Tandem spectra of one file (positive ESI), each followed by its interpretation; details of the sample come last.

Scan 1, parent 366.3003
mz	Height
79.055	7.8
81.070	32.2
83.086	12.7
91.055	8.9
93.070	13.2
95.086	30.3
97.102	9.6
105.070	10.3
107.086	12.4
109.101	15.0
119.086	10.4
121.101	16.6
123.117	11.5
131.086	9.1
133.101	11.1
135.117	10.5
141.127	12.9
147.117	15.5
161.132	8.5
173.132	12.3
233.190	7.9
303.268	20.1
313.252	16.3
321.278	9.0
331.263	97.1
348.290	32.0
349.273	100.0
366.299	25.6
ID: Ion formula C22H40NO3+; adduct and structure open. RT = 11.5 min.
Peaks: 79.055: C6H7+; 81.070: C6H9+; 83.086: C6H11+; 91.055: C7H7+; 93.070: C7H9+; 95.086: C7H11+; 97.102: C7H13+; 105.070: C8H9+; 107.086: C8H11+; 109.101: C8H13+; 119.086: C9H11+; 121.101: C9H13+; 123.117: C9H15+; 131.086: C10H11+; 133.101: C10H13+; 135.117: C10H15+; 141.127: C9H17O+; 147.117: C11H15+; 161.132: C12H17+; 173.132: C13H17+; 233.190: C16H25O+; 348.290: C22H38NO2+; 366.299: C22H40NO3+ precursor

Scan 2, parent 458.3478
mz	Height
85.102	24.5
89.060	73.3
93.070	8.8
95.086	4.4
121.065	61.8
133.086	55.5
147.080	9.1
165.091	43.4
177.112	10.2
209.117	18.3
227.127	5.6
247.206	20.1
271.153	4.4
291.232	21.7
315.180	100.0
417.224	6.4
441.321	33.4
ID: [M+NH4]+ of C25H44O6; a weak lead is CCCCCCCCCc1ccc(OCCOCCOCCOCCOCCO)cc1 or something close to it. Class: Benzene and substituted derivatives. RT = 11.3 min.
Peaks: 85.102: C6H13+; 93.070: C7H9+; 95.086: C7H11+; 121.065: C8H9O+; 147.080: C10H11O+; 165.091: C10H13O2+; 209.117: C12H17O3+; 247.206: C17H27O+; 315.180: C16H27O6+; 441.321: C25H45O6+
Structure candidates for C25H44O6 [M+NH4]+, most likely first: CCCCCCC(C)(C)c1ccc(OCCOCCOCCOCCOCCO)cc1, p=0.28; CCCCCCCCCc1ccc(OCCOCCOCCOCCOCCO)cc1, p=0.14; none of these, p=0.58

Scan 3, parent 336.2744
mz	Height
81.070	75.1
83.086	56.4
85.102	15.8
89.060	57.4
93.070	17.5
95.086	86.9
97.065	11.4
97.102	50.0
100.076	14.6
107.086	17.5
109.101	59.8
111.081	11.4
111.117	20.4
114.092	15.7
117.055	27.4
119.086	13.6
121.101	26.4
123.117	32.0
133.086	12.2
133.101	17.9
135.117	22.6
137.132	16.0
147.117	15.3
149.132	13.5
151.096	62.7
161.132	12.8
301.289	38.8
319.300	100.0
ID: Tentative composition C17H38NO5+. This spectrum alone may not be enough to confirm it. RT = 11.5 min.
Peaks: 81.070: C6H9+; 83.086: C6H11+; 85.102: C6H13+; 93.070: C7H9+; 95.086: C7H11+; 97.065: C6H9O+; 97.102: C7H13+; 107.086: C8H11+; 109.101: C8H13+; 111.081: C7H11O+; 111.117: C8H15+; 117.055: C5H9O3+; 119.086: C9H11+; 121.101: C9H13+; 123.117: C9H15+; 133.101: C10H13+; 135.117: C10H15+; 137.132: C10H17+; 147.117: C11H15+; 149.132: C11H17+; 151.096: C6H15O4+; 161.132: C12H17+

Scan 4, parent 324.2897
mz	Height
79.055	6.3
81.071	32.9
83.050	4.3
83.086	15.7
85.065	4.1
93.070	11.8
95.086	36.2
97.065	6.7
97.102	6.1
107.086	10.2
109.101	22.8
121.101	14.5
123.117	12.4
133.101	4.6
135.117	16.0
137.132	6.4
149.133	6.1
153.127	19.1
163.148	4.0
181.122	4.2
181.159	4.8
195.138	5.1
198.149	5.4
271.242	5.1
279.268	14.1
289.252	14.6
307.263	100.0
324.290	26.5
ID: Likely formula C20H34O2 ([M+NH4]+, ion C20H38NO2+). RT = 11.3 min.
Peaks: 79.055: C6H7+; 81.071: C6H9+; 83.050: C5H7O+; 83.086: C6H11+; 85.065: C5H9O+; 93.070: C7H9+; 95.086: C7H11+; 97.065: C6H9O+; 97.102: C7H13+; 107.086: C8H11+; 109.101: C8H13+; 121.101: C9H13+; 123.117: C9H15+; 133.101: C10H13+; 135.117: C10H15+; 137.132: C10H17+; 149.133: C11H17+; 153.127: C10H17O+; 163.148: C12H19+; 181.122: C11H17O2+; 181.159: C12H21O+; 195.138: C12H19O2+; 198.149: C11H20NO2+; 271.242: C20H31+; 279.268: C19H35O+; 307.263: C20H35O2+; 324.290: C20H38NO2+ precursor

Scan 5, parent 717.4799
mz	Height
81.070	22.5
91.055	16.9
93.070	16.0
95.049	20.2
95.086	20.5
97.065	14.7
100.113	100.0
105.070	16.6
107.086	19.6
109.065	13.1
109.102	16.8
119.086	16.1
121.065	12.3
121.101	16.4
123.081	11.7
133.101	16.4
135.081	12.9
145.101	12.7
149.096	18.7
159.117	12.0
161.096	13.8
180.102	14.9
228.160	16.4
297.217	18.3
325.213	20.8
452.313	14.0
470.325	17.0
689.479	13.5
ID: By mass alone: 149.096 C10H13O+, 145.101 C11H13+, 135.081 C9H11O+, 133.101 C10H13+, 123.081 C8H11O+, 121.101 C9H13+, 121.065 C8H9O+, 119.086 C9H11+, 109.102 C8H13+, 109.065 C7H9O+, 107.086 C8H11+, 105.070 C8H9+, 100.113 C6H14N+, 97.065 C6H9O+, 95.086 C7H11+, 95.049 C6H7O+, 93.070 C7H9+, 91.055 C7H7+, 81.070 C6H9+. Candidate ion formulas, none certain: C39H65N4O8+, score 0.18. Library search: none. RT = 11.4 min

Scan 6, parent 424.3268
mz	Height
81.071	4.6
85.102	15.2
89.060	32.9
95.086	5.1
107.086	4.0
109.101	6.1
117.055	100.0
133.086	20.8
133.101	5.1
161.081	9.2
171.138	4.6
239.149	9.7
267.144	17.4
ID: [M+NH4]+ of C21H42O7; probably CCCCCCCCCCOCCOCCOCCOCCOCC(=O)OC or a near isomer. Class: Carboxylic acids and derivatives. RT = 11.4 min.
Peaks: 81.071: C6H9+; 85.102: C6H13+; 89.060: C4H9O2+; 95.086: C7H11+; 107.086: C8H11+; 109.101: C8H13+; 117.055: C5H9O3+; 133.086: C6H13O3+; 133.101: C10H13+; 161.081: C7H13O4+; 171.138: C10H19O2+; 239.149: C10H23O6+; 267.144: C11H23O7+
Structure candidates for C21H42O7 [M+NH4]+, most likely first: CCCCCCCCCCOCCOCCOCCOCCOCC(=O)OC, p=0.71; none of these, p=0.29

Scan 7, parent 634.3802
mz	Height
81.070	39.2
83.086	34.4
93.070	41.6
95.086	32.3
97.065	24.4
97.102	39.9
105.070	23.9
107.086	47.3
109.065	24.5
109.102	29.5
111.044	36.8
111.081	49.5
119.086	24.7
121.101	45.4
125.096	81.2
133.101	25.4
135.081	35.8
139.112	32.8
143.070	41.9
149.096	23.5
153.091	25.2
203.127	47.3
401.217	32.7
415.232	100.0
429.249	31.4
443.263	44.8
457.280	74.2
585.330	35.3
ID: Likely formula C31H52O12 ([M+NH4]+, ion C31H56NO12+). RT = 11.4 min.
Peaks: 81.070: C6H9+; 83.086: C6H11+; 93.070: C7H9+; 95.086: C7H11+; 97.065: C6H9O+; 97.102: C7H13+; 105.070: C8H9+; 107.086: C8H11+; 109.065: C7H9O+; 109.102: C8H13+; 111.044: C6H7O2+; 111.081: C7H11O+; 119.086: C9H11+; 121.101: C9H13+; 125.096: C8H13O+; 133.101: C10H13+; 135.081: C9H11O+; 139.112: C9H15O+; 143.070: C7H11O3+; 149.096: C10H13O+; 153.091: C9H13O2+; 203.127: C10H19O4+; 401.217: C20H33O8+; 429.249: C22H37O8+; 457.280: C24H41O8+; 585.330: C30H49O11+

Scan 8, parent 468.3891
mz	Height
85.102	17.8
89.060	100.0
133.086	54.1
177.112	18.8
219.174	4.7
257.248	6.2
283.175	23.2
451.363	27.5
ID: Likely formula C24H50O7 ([M+NH4]+, ion C24H54NO7+). Class: Organooxygen compounds. RT = 11.5 min.
Peaks: 85.102: C6H13+; 219.174: C15H23O+; 257.248: C16H33O2+; 283.175: C12H27O7+; 451.363: C24H51O7+
Structure candidates for C24H50O7 [M+NH4]+, most likely first: Hexaethylene glycol monododecyl ether, CCCCCCCCCCCCOCCOCCOCCOCCOCCOCCO, p=0.27; CCCCCCCCCCC(C)OCCOCCOCCOCCOCCOCCO (in silico), p=0.05; none of these, p=0.68

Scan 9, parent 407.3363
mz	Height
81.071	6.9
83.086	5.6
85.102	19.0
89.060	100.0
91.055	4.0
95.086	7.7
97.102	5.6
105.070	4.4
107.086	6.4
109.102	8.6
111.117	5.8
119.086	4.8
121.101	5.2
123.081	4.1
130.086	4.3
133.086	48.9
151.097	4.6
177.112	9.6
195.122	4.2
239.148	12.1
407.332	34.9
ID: [M+H]+ of C22H46O6; probably Laureth-5, CCCCCCCCCCCCOCCOCCOCCOCCOCCO or a near isomer. Class: Organooxygen compounds. RT = 11.5 min.
Peaks: 81.071: C6H9+; 83.086: C6H11+; 85.102: C6H13+; 91.055: C7H7+; 95.086: C7H11+; 97.102: C7H13+; 105.070: C8H9+; 107.086: C8H11+; 109.102: C8H13+; 111.117: C8H15+; 119.086: C9H11+; 121.101: C9H13+; 123.081: C8H11O+; 151.097: C6H15O4+
Structure candidates for C22H46O6 [M+H]+, most likely first: Laureth-5, CCCCCCCCCCCCOCCOCCOCCOCCOCCO, p=0.70; CCCCCCCCC(C)CCOCCOCCOCCOCCOCCO, p=0.04; CCCCCCC(C)CCCCOCCOCCOCCOCCOCCO, p=0.03; none of these, p=0.23

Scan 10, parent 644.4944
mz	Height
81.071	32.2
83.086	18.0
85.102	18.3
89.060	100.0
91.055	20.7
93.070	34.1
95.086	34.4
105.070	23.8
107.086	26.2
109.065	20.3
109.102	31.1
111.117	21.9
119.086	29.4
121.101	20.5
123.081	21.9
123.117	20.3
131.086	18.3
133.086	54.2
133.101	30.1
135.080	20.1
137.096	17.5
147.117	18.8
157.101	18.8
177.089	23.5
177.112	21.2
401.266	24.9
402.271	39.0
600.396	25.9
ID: Likely formula C32H66O11 ([M+NH4]+, ion C32H70NO11+). RT = 11.5 min.
Peaks: 81.071: C6H9+; 83.086: C6H11+; 85.102: C6H13+; 89.060: C4H9O2+; 91.055: C7H7+; 93.070: C7H9+; 95.086: C7H11+; 105.070: C8H9+; 107.086: C8H11+; 109.065: C7H9O+; 109.102: C8H13+; 111.117: C8H15+; 119.086: C9H11+; 121.101: C9H13+; 123.081: C8H11O+; 123.117: C9H15+; 131.086: C10H11+; 133.086: C6H13O3+; 133.101: C10H13+; 135.080: C9H11O+; 137.096: C9H13O+; 147.117: C11H15+; 157.101: C12H13+; 177.112: C8H17O4+
Structure candidates for C32H66O11 [M+NH4]+, most likely first: CCCCCCCCCCCCOCCOCCOCCOCCOCCOCCOCCOCCOCCOCCO, p=0.38; none of these, p=0.62

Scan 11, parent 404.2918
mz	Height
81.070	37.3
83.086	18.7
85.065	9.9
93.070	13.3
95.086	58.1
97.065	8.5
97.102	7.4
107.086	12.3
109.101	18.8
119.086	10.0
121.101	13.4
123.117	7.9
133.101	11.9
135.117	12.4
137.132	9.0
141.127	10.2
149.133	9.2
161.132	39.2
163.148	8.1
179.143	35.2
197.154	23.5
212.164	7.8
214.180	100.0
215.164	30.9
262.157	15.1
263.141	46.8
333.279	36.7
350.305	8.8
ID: By mass alone: 163.148 C12H19+, 161.132 C12H17+, 149.133 C11H17+, 141.127 C9H17O+, 137.132 C10H17+, 135.117 C10H15+, 133.101 C10H13+, 123.117 C9H15+, 121.101 C9H13+, 119.086 C9H11+, 109.101 C8H13+, 107.086 C8H11+, 97.102 C7H13+, 97.065 C6H9O+, 95.086 C7H11+, 93.070 C7H9+, 85.065 C5H9O+, 83.086 C6H11+, 81.070 C6H9+. Candidate ion formulas, none certain: C21H43NO4P+, score 0.18. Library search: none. RT = 11.4 min

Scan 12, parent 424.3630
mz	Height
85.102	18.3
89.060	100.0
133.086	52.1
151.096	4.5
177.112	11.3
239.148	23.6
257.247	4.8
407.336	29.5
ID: [M+NH4]+ of C22H46O6; probably Laureth-5, CCCCCCCCCCCCOCCOCCOCCOCCOCCO or a near isomer. Class: Organooxygen compounds. RT = 11.5 min.
Peaks: 85.102: C6H13+; 151.096: C6H15O4+; 239.148: C10H23O6+
Structure candidates for C22H46O6 [M+NH4]+, most likely first: Laureth-5, CCCCCCCCCCCCOCCOCCOCCOCCOCCO, p=0.82; none of these, p=0.18

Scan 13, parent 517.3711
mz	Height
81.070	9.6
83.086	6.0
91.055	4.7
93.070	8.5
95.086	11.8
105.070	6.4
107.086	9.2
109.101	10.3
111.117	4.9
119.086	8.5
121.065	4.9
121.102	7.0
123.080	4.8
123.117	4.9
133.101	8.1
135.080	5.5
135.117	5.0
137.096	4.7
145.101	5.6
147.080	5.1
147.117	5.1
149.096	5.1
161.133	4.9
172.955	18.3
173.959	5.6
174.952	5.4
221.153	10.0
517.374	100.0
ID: Ion formula C26H54NaO8+; adduct and structure open. Class: Organooxygen compounds. This ion alone may not settle the call. RT = 11.5 min.
Peaks: 81.070: C6H9+; 83.086: C6H11+; 91.055: C7H7+; 93.070: C7H9+; 95.086: C7H11+; 105.070: C8H9+; 107.086: C8H11+; 109.101: C8H13+; 111.117: C8H15+; 119.086: C9H11+; 121.065: C8H9O+; 121.102: C9H13+; 123.080: C8H11O+; 123.117: C9H15+; 133.101: C10H13+; 135.080: C9H11O+; 135.117: C10H15+; 137.096: C9H13O+; 145.101: C11H13+; 147.080: C10H11O+; 147.117: C11H15+; 149.096: C10H13O+; 161.133: C12H17+; 221.153: C14H21O2+; 517.374: C26H54NaO8+ precursor

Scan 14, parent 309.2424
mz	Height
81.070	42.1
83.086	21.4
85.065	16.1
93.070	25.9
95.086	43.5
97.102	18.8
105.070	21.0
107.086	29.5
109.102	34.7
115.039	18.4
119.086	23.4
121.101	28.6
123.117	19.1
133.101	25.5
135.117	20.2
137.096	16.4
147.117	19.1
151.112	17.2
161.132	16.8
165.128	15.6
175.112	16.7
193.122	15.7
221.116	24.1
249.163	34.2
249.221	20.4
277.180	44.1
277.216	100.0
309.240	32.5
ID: Ion formula C19H33O3+; adduct and structure open. Class: Fatty Acyls. RT = 11.4 min.
Peaks: 81.070: C6H9+; 83.086: C6H11+; 85.065: C5H9O+; 93.070: C7H9+; 95.086: C7H11+; 97.102: C7H13+; 105.070: C8H9+; 107.086: C8H11+; 109.102: C8H13+; 115.039: C5H7O3+; 119.086: C9H11+; 121.101: C9H13+; 123.117: C9H15+; 133.101: C10H13+; 135.117: C10H15+; 137.096: C9H13O+; 147.117: C11H15+; 151.112: C10H15O+; 161.132: C12H17+; 165.128: C11H17O+; 193.122: C12H17O2+; 249.221: C17H29O+; 309.240: C19H33O3+ precursor

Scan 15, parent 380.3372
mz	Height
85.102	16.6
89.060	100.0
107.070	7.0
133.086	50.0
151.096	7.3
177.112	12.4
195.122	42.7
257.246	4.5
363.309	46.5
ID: [M+NH4]+ of C20H42O5; probably 3,6,9,12-Tetraoxatetracosan-1-ol, CCCCCCCCCCCCOCCOCCOCCOCCO or a near isomer. Class: Organooxygen compounds. RT = 11.5 min.
Peaks: 85.102: C6H13+; 107.070: C4H11O3+; 151.096: C6H15O4+
Structure candidates for C20H42O5 [M+NH4]+, most likely first: 3,6,9,12-Tetraoxatetracosan-1-ol, CCCCCCCCCCCCOCCOCCOCCOCCO, p=0.83; 2-[2-[2-[2-(3-methylundecoxy)ethoxy]ethoxy]ethoxy]ethanol, CCCCCCCCC(C)CCOCCOCCOCCOCCO, p=0.06; none of these, p=0.11

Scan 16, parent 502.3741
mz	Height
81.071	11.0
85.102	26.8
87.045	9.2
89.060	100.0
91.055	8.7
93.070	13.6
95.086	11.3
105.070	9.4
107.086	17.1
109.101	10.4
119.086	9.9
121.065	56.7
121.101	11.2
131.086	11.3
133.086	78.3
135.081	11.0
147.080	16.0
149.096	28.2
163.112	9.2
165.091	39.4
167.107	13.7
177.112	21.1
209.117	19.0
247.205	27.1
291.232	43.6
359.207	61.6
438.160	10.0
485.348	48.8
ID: [M+NH4]+ of C27H48O7; a weak lead is CCCCCCCCCc1ccc(OCCOCCOCCOCCOCCOCCO)cc1 or something close to it. RT = 11.3 min.
Peaks: 81.071: C6H9+; 85.102: C6H13+; 87.045: C4H7O2+; 91.055: C7H7+; 93.070: C7H9+; 95.086: C7H11+; 105.070: C8H9+; 107.086: C8H11+; 109.101: C8H13+; 119.086: C9H11+; 121.065: C8H9O+; 121.101: C9H13+; 131.086: C10H11+; 135.081: C9H11O+; 147.080: C10H11O+; 149.096: C10H13O+; 163.112: C11H15O+; 165.091: C10H13O2+; 167.107: C10H15O2+; 209.117: C12H17O3+; 247.205: C17H27O+; 359.207: C18H31O7+; 485.348: C27H49O7+
Structure candidates for C27H48O7 [M+NH4]+, most likely first: CCCCCCCCCc1ccc(OCCOCCOCCOCCOCCOCCO)cc1, p=0.19; CCCCCCC(C)(C)c1ccc(OCCOCCOCCOCCOCCOCCO)cc1, p=0.06; CCCCCCCCCc1ccccc1OCCOCCOCCOCCOCCOCCO, p=0.03; none of these, p=0.72

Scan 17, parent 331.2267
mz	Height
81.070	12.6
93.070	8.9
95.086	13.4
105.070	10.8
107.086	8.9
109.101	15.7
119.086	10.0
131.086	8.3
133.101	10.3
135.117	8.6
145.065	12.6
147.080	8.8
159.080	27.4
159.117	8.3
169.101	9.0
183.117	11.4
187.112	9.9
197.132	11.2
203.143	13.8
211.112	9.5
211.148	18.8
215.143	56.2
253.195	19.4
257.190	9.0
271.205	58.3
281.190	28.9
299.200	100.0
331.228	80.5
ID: Ion formula C21H31O3+; adduct and structure open. RT = 11.5 min.
Peaks: 81.070: C6H9+; 93.070: C7H9+; 95.086: C7H11+; 105.070: C8H9+; 107.086: C8H11+; 109.101: C8H13+; 119.086: C9H11+; 131.086: C10H11+; 133.101: C10H13+; 135.117: C10H15+; 145.065: C10H9O+; 147.080: C10H11O+; 159.080: C11H11O+; 159.117: C12H15+; 169.101: C13H13+; 183.117: C14H15+; 187.112: C13H15O+; 197.132: C15H17+; 203.143: C14H19O+; 211.148: C16H19+; 215.143: C15H19O+; 253.195: C19H25+; 257.190: C18H25O+; 271.205: C19H27O+; 281.190: C20H25O+; 331.228: C21H31O3+ precursor

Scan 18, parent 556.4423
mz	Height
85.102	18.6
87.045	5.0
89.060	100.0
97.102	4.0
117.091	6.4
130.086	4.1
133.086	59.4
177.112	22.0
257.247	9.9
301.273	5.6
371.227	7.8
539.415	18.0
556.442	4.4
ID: [M+NH4]+ of C28H58O9; a weak lead is Octaethylene glycol monododecyl ether, CCCCCCCCCCCCOCCOCCOCCOCCOCCOCCOCCOCCO or something close to it. Class: Organooxygen compounds. RT = 11.5 min.
Peaks: 85.102: C6H13+; 87.045: C4H7O2+; 89.060: C4H9O2+; 97.102: C7H13+; 117.091: C6H13O2+; 133.086: C6H13O3+; 177.112: C8H17O4+; 257.247: C16H33O2+; 539.415: C28H59O9+; 556.442: C28H62NO9+ precursor
Structure candidates for C28H58O9 [M+NH4]+, most likely first: Octaethylene glycol monododecyl ether, CCCCCCCCCCCCOCCOCCOCCOCCOCCOCCOCCOCCO, p=0.35; none of these, p=0.65

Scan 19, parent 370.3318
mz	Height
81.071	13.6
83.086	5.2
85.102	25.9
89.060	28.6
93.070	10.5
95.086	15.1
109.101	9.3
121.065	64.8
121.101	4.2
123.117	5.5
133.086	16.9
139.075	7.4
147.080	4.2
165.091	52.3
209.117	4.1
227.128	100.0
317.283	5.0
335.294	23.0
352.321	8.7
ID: Tentative composition C22H44NO3+. RT = 11.3 min.
Peaks: 81.071: C6H9+; 83.086: C6H11+; 85.102: C6H13+; 93.070: C7H9+; 95.086: C7H11+; 109.101: C8H13+; 121.065: C8H9O+; 121.101: C9H13+; 123.117: C9H15+; 139.075: C8H11O2+; 147.080: C10H11O+; 165.091: C10H13O2+; 352.321: C22H42NO2+

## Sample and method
Species named by the depositors: Microbiota
Mass spectrometer: Q Exactive
This injection: material: coral reef dissolved organic matter; method: Q Exactive
Project: 190325 TX CU18 MCSMAC MeOH H20 FA
